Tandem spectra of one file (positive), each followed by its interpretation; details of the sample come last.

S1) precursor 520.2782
m/z: 116.019; h: 4 | m/z: 120.081; h: 30; annotation: C8H10N+ | m/z: 121.082; h: 4 | m/z: 129.102; h: 4; annotation: C6H13N2O+ | m/z: 143.054; h: 4 | m/z: 143.109; h: 16 | m/z: 171.116; h: 10; annotation: C13H15+ | m/z: 174.092; h: 4
m/z: 182.083; h: 7 | m/z: 185.092; h: 8; annotation: C8H13N2O3+ | m/z: 187.103; h: 9 | m/z: 187.146; h: 4; annotation: C14H19+ | m/z: 203.101; h: 100; annotation: C8H15N2O4+ | m/z: 208.108; h: 4; annotation: C10H14N3O2+ | m/z: 217.124; h: 6; annotation: C14H17O2+ | m/z: 229.119; h: 6; annotation: C10H17N2O4+
m/z: 232.073; h: 4 | m/z: 245.126; h: 10 | m/z: 263.112; h: 4 | m/z: 268.110; h: 4 | m/z: 282.186; h: 6; annotation: C19H24NO+ | m/z: 328.111; h: 5; annotation: C13H18N3O7+ loss of C12H20N2 | m/z: 350.178; h: 11 | m/z: 354.236; h: 23
m/z: 398.170; h: 4 | m/z: 469.974; h: 4 | m/z: 487.180; h: 4 | m/z: 505.243; h: 6
-> C25H38N5O7+; most likely C25H37N5O7 as [M+H]+. No structure assigned. A better scan would help confirm this. Confidence 0.85. It comes off at 2.9 min.

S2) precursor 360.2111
m/z: 105.035; h: 9 | m/z: 110.070; h: 11; annotation: C5H8N3+ | m/z: 115.055; h: 5; annotation: C9H7+ | m/z: 129.103; h: 14; annotation: C6H13N2O+ | m/z: 130.056; h: 4 | m/z: 141.103; h: 13; annotation: C7H13N2O+ | m/z: 143.117; h: 5; annotation: C7H15N2O+ | m/z: 155.120; h: 4
m/z: 156.104; h: 14 | m/z: 180.038; h: 6; annotation: C7H6N3O3+ loss of C9H24O3 | m/z: 183.114; h: 14; annotation: C9H15N2O2+ loss of C7H15NO4 | m/z: 184.093; h: 6; annotation: C4H14N3O5+ loss of C12H16O | m/z: 195.106; h: 7 | m/z: 196.092; h: 4; annotation: C5H14N3O5+ loss of C11H16O | m/z: 196.143; h: 6; annotation: C10H18N3O+ loss of C6H12O5 | m/z: 197.018; h: 5; annotation: C7H5N2O5+ loss of C9H25NO
m/z: 201.084; h: 7 | m/z: 201.124; h: 100; annotation: C9H17N2O3+ loss of C7H13NO3 | m/z: 202.132; h: 10 | m/z: 208.068; h: 4 | m/z: 209.123; h: 5 | m/z: 215.139; h: 7; annotation: C10H19N2O3+ loss of C6H11NO3 | m/z: 219.009; h: 6 | m/z: 235.114; h: 4
m/z: 235.159; h: 4 | m/z: 264.103; h: 5 | m/z: 311.103; h: 5 | m/z: 339.184; h: 4
-> [M+H]+ of C16H29N3O6; a weak lead is Asp-Leu-Ile, CCC(C)C(NC(=O)C(CC(C)C)NC(=O)C(N)CC(=O)O)C(=O)O or something close to it. A better scan would help confirm this. Confidence 0.51. It comes off at 3.0 min.
Candidates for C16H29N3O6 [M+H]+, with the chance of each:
- Asp-Ile-Ile, CCC(C)C(NC(=O)C(NC(=O)C(N)CC(=O)O)C(C)CC)C(=O)O 10%
- Asp-Leu-Ile, CCC(C)C(NC(=O)C(CC(C)C)NC(=O)C(N)CC(=O)O)C(=O)O 7%
- Asp-Leu-Leu, CC(C)CC(NC(=O)C(CC(C)C)NC(=O)C(N)CC(=O)O)C(=O)O 7%
- Asp-Ile-Leu, CCC(C)C(NC(=O)C(N)CC(=O)O)C(=O)NC(CC(C)C)C(=O)O 7%
- not listed 69%

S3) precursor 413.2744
m/z: 104.106; h: 5; annotation: C5H14NO+ | m/z: 112.089; h: 6 | m/z: 120.079; h: 5; annotation: C8H10N+ | m/z: 141.107; h: 4 | m/z: 146.061; h: 6; annotation: C9H8NO+ | m/z: 157.133; h: 9; annotation: C8H17N2O+ | m/z: 169.095; h: 6; annotation: C8H13N2O2+ | m/z: 183.150; h: 5; annotation: C10H19N2O+
m/z: 184.064; h: 8 | m/z: 185.123; h: 6 | m/z: 185.165; h: 5; annotation: C10H21N2O+ | m/z: 187.105; h: 6; annotation: C8H15N2O3+ | m/z: 191.116; h: 5; annotation: C11H15N2O+ | m/z: 197.103; h: 4; annotation: C8H13N4O2+ | m/z: 201.133; h: 4; annotation: C8H17N4O2+ | m/z: 225.097; h: 5; annotation: C9H13N4O3+ loss of C11H24O2
m/z: 227.104; h: 5 | m/z: 229.154; h: 100; annotation: C11H21N2O3+ loss of C9H16N2O2 | m/z: 230.155; h: 8 | m/z: 231.148; h: 4 | m/z: 231.167; h: 6 | m/z: 238.094; h: 4 | m/z: 239.051; h: 4 | m/z: 283.107; h: 11
m/z: 309.131; h: 5 | m/z: 362.111; h: 8 | m/z: 363.100; h: 5 | m/z: 385.111; h: 5
-> C20H37N4O5+; most likely C20H36N4O5 as [M+H]+. No structure assigned. Confidence 0.80. It comes off at 3.0 min.

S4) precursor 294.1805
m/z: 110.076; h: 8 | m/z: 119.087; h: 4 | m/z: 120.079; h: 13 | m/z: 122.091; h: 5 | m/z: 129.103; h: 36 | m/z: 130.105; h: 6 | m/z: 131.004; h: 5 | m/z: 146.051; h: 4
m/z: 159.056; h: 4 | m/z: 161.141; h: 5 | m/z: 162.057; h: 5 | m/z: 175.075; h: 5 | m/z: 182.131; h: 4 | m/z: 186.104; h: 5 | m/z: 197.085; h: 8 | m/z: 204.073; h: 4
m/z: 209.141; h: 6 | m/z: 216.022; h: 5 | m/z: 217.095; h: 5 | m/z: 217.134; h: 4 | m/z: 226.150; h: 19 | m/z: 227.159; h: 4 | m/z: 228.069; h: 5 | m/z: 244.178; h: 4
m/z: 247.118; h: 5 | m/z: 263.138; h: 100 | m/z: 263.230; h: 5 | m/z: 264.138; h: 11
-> Losses from the precursor: CH5N to 263.138. Tentative formulas, best first: C15H24N3O3+ (score 0.15, explains 61%). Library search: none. It comes off at 3.0 min.

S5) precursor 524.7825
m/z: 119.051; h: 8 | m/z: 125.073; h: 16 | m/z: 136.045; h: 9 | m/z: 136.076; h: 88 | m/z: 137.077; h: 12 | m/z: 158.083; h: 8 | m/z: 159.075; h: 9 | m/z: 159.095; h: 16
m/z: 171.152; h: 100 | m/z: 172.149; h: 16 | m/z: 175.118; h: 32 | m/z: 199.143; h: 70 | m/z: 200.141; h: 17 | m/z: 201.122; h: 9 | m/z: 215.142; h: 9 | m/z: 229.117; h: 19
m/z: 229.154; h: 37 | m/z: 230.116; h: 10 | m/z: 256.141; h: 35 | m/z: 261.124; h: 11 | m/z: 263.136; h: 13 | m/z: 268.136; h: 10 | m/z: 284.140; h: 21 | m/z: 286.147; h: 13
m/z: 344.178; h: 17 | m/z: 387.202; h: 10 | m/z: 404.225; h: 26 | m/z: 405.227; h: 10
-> Low-mass fragments fit 125.073 C6H9N2O+. Formula: undetermined. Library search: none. It comes off at 3.3 min.

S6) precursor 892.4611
m/z: 136.076; h: 9; annotation: C8H10NO+ | m/z: 147.077; h: 7; annotation: C5H11N2O3+ | m/z: 159.091; h: 5; annotation: C10H11N2+ | m/z: 171.149; h: 6; annotation: C9H19N2O+ | m/z: 199.148; h: 9; annotation: C15H19+ | m/z: 248.085; h: 5 | m/z: 248.125; h: 18 | m/z: 256.145; h: 27
m/z: 257.155; h: 6 | m/z: 261.124; h: 7 | m/z: 284.138; h: 40 | m/z: 285.148; h: 6 | m/z: 385.183; h: 19 | m/z: 386.186; h: 6 | m/z: 388.186; h: 4 | m/z: 434.148; h: 7
m/z: 447.207; h: 5 | m/z: 513.235; h: 9 | m/z: 531.129; h: 8 | m/z: 531.255; h: 100 | m/z: 532.261; h: 17 | m/z: 617.329; h: 4 | m/z: 645.337; h: 5 | m/z: 694.318; h: 21
m/z: 695.315; h: 5 | m/z: 746.388; h: 4 | m/z: 747.364; h: 5 | m/z: 892.457; h: 11; annotation: precursor
-> Likely CC(C)C(N)C(=O)NC(C(=O)NC(Cc1ccc(O)cc1)C(=O)N1CCCC1C(=O)NC(Cc1c[nH]c2ccccc12)C(=O)NC(C(=O)NC(CCC(N)=O)C(=O)O)C(C)O)C(C)C or a close isomer (C44H61N9O11, [M+H]+). Class: Polypeptides. Confidence 0.74. It comes off at 3.4 min.
Candidates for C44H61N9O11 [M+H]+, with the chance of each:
- CC(C)C(N)C(=O)NC(C(=O)NC(Cc1ccc(O)cc1)C(=O)N1CCCC1C(=O)NC(Cc1c[nH]c2ccccc12)C(=O)NC(C(=O)NC(CCC(N)=O)C(=O)O)C(C)O)C(C)C 74%
- not listed 26%

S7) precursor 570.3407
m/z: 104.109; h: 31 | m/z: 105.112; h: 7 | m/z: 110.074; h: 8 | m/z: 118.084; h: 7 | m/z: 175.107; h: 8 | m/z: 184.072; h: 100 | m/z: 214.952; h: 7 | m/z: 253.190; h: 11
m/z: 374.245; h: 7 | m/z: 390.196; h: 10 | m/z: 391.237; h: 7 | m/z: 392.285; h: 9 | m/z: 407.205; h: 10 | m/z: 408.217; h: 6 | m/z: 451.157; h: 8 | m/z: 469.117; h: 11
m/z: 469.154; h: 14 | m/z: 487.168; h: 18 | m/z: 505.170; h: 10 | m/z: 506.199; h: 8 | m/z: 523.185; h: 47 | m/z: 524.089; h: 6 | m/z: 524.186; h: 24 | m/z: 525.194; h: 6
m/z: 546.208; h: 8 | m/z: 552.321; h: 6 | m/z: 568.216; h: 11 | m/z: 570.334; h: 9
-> Ion formula C26H53NO10P+; adduct and structure open. A better scan would help confirm this. Much of the strong signal is not assigned to this ion. It comes off at 3.9 min.

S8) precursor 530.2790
m/z: 126.021; h: 33; annotation: C2H8NO3S+ | m/z: 157.101; h: 16; annotation: C12H13+ | m/z: 159.110; h: 11 | m/z: 161.131; h: 16; annotation: C12H17+ | m/z: 171.113; h: 11 | m/z: 208.063; h: 46; annotation: C7H14NO4S+ | m/z: 209.135; h: 15; annotation: C13H21S+ | m/z: 211.140; h: 12
m/z: 213.126; h: 15; annotation: C15H17O+ | m/z: 225.157; h: 14 | m/z: 227.147; h: 16; annotation: C13H23OS+ | m/z: 229.164; h: 13; annotation: C13H25OS+ | m/z: 237.160; h: 11 | m/z: 251.153; h: 14 | m/z: 305.230; h: 17 | m/z: 309.224; h: 11
m/z: 323.238; h: 26 | m/z: 333.219; h: 93; annotation: C24H29O+ loss of C2H15NO7S | m/z: 334.192; h: 12 | m/z: 334.228; h: 15 | m/z: 351.227; h: 100 | m/z: 352.232; h: 26 | m/z: 369.241; h: 32 | m/z: 458.237; h: 35; annotation: C26H36NO4S+ loss of H8O4
m/z: 476.247; h: 44; annotation: C26H38NO5S+ loss of 3 H2O | m/z: 477.257; h: 15 | m/z: 478.236; h: 11 | m/z: 494.260; h: 13; annotation: C26H40NO6S+ loss of 2 H2O
-> C26H44NO8S+; most likely C26H43NO8S as [M+H]+. No structure assigned. Confidence 0.75. It comes off at 3.9 min.

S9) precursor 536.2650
m/z: 126.023; h: 5; annotation: C2H8NO3S+ | m/z: 132.101; h: 5; annotation: C6H14NO2+ | m/z: 139.052; h: 6 | m/z: 148.004; h: 100 | m/z: 156.087; h: 6 | m/z: 184.077; h: 6 | m/z: 185.133; h: 8 | m/z: 200.154; h: 7
m/z: 215.177; h: 5 | m/z: 227.133; h: 5 | m/z: 335.215; h: 7; annotation: C18H32NaO4+ | m/z: 340.236; h: 7 | m/z: 391.209; h: 5 | m/z: 393.237; h: 10 | m/z: 409.279; h: 5 | m/z: 411.200; h: 6
m/z: 411.251; h: 43 | m/z: 412.255; h: 11 | m/z: 426.337; h: 5 | m/z: 461.260; h: 5; annotation: C23H41O7S+ loss of C3H2NNa | m/z: 484.247; h: 9 | m/z: 500.252; h: 7 | m/z: 502.263; h: 11 | m/z: 518.239; h: 15
m/z: 519.253; h: 12 | m/z: 520.275; h: 7 | m/z: 534.242; h: 5 | m/z: 536.260; h: 14; annotation: precursor
-> C26H43NNaO7S+; most likely C26H43NO7S as [M+Na]+. No structure assigned. Class: Steroids and steroid derivatives. Confidence 0.71. It comes off at 4.1 min.

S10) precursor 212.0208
m/z: 106.041; h: 4 | m/z: 110.007; h: 4 | m/z: 124.024; h: 4 | m/z: 135.017; h: 8 | m/z: 136.019; h: 10; annotation: C7H6NS+ (piece *c1nc2ccccc2s1) | m/z: 138.128; h: 4 | m/z: 154.072; h: 4 | m/z: 165.981; h: 19
m/z: 166.981; h: 6 | m/z: 167.994; h: 100; annotation: C7H6NS2+ loss of C2H4O | m/z: 169.002; h: 12 | m/z: 169.977; h: 5 | m/z: 194.010; h: 30; annotation: C9H8NS2+ loss of H2O | m/z: 196.007; h: 4 | m/z: 212.018; h: 11; annotation: precursor
-> Likely 2-(1,3-benzothiazol-2-ylsulfanyl)ethanol, OCCSc1nc2ccccc2s1 (C9H9NOS2, [M+H]+). Confidence 0.71. It comes off at 4.1 min.
Candidates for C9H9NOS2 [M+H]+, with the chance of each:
- 2-(1,3-benzothiazol-2-ylsulfanyl)ethanol, OCCSc1nc2ccccc2s1 71%
- 1-(1,3-benzothiazol-2-ylsulfanyl)ethanol, CC(O)Sc1nc2ccccc2s1 3%
- 2-(2,1-benzothiazol-3-ylsulfanyl)ethanol, OCCSc1snc2ccccc12 3%
- not listed 23%

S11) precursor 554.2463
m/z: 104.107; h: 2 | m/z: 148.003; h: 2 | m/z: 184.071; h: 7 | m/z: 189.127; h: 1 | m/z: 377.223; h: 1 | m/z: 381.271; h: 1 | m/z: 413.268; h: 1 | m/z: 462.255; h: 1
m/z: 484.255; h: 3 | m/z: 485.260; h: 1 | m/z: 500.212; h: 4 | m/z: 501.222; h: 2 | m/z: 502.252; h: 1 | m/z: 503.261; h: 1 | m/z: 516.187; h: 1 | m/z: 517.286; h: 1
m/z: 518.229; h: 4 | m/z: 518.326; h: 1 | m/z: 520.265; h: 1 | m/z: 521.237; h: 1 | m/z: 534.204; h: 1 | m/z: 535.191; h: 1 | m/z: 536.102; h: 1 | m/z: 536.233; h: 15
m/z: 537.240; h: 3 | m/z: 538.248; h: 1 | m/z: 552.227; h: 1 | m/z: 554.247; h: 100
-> Losses from the precursor: H2O to 536.233, 2 H2O to 518.229, 3 H2O to 500.212. Low-mass fragments fit 104.107 C5H14NO+. Tentative formulas, best first: C27H37N3NaO8+ (score 0.46, explains 77%); C29H36N3O8+ (score 0.21, explains 77%). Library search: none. It comes off at 4.3 min.

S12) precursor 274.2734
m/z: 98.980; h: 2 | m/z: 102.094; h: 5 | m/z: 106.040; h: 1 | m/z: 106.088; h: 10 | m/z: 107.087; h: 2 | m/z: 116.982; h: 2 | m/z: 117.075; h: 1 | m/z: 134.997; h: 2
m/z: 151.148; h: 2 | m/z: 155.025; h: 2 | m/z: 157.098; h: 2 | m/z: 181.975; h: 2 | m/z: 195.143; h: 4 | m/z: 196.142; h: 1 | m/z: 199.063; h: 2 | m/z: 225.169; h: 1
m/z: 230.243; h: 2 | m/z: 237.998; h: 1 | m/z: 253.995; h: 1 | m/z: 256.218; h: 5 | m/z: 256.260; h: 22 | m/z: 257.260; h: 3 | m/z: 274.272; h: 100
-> Ion formula probably C16H36NO2+. It comes off at 4.8 min.

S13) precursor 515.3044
m/z: 126.021; h: 21 | m/z: 135.115; h: 15; annotation: C10H15+ | m/z: 145.100; h: 19; annotation: C11H13+ | m/z: 147.115; h: 16; annotation: C11H15+ | m/z: 157.100; h: 15; annotation: C12H13+ | m/z: 159.117; h: 28; annotation: C12H15+ | m/z: 161.133; h: 18; annotation: C12H17+ | m/z: 173.130; h: 14; annotation: C13H17+
m/z: 175.147; h: 16; annotation: C13H19+ | m/z: 184.074; h: 15 | m/z: 199.147; h: 22; annotation: C15H19+ | m/z: 201.164; h: 18; annotation: C15H21+ | m/z: 208.064; h: 20 | m/z: 213.162; h: 33; annotation: C16H21+ | m/z: 215.174; h: 22 | m/z: 227.137; h: 15
m/z: 227.175; h: 18 | m/z: 255.212; h: 23 | m/z: 285.259; h: 14 | m/z: 319.243; h: 16 | m/z: 337.248; h: 25; annotation: C24H33O+ loss of C3H14O6S | m/z: 363.299; h: 14 | m/z: 381.313; h: 81 | m/z: 382.318; h: 27
m/z: 399.322; h: 100 | m/z: 462.267; h: 26 | m/z: 464.253; h: 16 | m/z: 464.283; h: 19
-> Ion formula C27H47O7S+; adduct and structure open. Confidence 1.00. It comes off at 4.9 min.

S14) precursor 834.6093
m/z: 184.061; h: 12 | m/z: 184.085; h: 11 | m/z: 213.161; h: 8; annotation: C16H21+ | m/z: 235.117; h: 6; annotation: C10H19O6+ | m/z: 239.092; h: 7; annotation: C12H15O5+ | m/z: 255.195; h: 7; annotation: C15H27O3+ | m/z: 286.263; h: 6 | m/z: 292.007; h: 6
m/z: 299.054; h: 6; annotation: C16H11O6+ | m/z: 355.056; h: 16 | m/z: 355.259; h: 100; annotation: C24H35O2+ | m/z: 356.064; h: 8; annotation: C14H14NO10+ | m/z: 356.165; h: 6; annotation: C24H22NO2+ | m/z: 356.258; h: 10; annotation: C23H34NO2+ | m/z: 373.268; h: 79 | m/z: 374.272; h: 20
m/z: 391.243; h: 8 | m/z: 425.234; h: 6 | m/z: 426.280; h: 8 | m/z: 426.326; h: 9 | m/z: 427.260; h: 7; annotation: C30H35O2+ | m/z: 431.182; h: 6 | m/z: 431.281; h: 57 | m/z: 432.221; h: 6; annotation: C20H34NO9+
m/z: 432.276; h: 16; annotation: C25H38NO5+ | m/z: 433.287; h: 6 | m/z: 489.299; h: 9; annotation: C25H45O9+ | m/z: 577.261; h: 6
-> Ion formula probably C48H84NO10+. Confidence 0.80. It comes off at 5.0 min.

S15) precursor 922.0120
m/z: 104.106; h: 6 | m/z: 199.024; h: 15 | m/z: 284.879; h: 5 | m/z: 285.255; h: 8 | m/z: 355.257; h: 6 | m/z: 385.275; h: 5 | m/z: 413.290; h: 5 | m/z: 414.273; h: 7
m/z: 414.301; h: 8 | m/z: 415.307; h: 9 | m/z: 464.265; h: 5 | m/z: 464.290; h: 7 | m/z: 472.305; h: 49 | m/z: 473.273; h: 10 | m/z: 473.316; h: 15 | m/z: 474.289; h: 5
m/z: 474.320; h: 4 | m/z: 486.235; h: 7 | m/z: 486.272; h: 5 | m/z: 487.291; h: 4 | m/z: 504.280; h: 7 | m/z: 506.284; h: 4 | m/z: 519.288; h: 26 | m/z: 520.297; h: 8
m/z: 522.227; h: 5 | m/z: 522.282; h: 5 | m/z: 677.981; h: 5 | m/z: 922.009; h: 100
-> Low-mass fragments fit 104.106 C5H14NO+. Formula: undetermined. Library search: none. It comes off at 5.0 min.

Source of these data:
Source given for the study: animalia
Acquired on: maXis
Preparation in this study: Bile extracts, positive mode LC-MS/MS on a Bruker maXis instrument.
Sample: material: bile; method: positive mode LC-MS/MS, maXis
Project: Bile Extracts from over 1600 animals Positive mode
